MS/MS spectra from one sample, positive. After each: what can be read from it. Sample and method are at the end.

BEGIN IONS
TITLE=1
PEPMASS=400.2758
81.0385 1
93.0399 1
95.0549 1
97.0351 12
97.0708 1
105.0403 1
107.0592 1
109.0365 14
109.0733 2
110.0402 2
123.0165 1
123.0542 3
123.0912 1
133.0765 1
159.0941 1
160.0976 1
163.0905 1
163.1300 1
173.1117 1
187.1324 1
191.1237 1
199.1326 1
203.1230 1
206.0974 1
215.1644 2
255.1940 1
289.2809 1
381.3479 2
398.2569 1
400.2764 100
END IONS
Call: Fragments with one fitting formula: 133.0765 C8H9N2+, 123.0912 C7H11N2+. Observed at 7.2 min.

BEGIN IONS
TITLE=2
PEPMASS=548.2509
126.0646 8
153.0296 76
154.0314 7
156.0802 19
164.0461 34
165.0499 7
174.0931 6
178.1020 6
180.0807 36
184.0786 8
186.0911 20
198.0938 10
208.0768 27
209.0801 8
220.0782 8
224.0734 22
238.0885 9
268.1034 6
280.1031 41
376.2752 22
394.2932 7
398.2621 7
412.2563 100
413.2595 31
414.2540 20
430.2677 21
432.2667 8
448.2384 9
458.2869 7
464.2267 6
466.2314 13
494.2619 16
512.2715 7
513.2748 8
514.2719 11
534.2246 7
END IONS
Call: Fragments with one fitting formula: 156.0802 C11H10N+, 153.0296 C6H5N2O3+. Observed at 3.8 min.

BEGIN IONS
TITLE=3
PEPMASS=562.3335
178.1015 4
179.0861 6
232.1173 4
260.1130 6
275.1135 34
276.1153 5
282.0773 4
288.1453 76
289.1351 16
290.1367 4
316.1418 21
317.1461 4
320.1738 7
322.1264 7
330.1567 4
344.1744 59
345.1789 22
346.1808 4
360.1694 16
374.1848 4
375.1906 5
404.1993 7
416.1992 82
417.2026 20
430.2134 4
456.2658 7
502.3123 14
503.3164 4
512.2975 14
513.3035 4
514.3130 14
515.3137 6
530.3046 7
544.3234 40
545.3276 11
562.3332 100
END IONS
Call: Mass differences fit H2O to 544.3234, C2H4O2 to 502.3123. Observed at 2.3 min.

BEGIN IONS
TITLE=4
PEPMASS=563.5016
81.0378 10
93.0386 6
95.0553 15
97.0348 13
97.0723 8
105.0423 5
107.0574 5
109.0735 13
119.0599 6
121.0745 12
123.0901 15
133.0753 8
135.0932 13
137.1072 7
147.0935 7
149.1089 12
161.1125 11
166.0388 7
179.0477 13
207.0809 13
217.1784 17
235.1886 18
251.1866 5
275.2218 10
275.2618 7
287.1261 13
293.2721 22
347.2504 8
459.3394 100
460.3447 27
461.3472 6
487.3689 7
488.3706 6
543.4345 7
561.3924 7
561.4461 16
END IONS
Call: Fragments with one fitting formula: 137.1072 C8H13N2+, 119.0599 C7H7N2+. Observed at 7.0 min.

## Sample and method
Species: Moorena bouillonii
Instrument: impact HD
Shrimp association: shrimp
Material: cyanobacterial biomass
Setting: Guam
Latitude and longitude as deposited: 13.44 N, 144.64 E
Extract: dichloromethane-methanol (2:1)
Study: Moorena bouillonii extracts
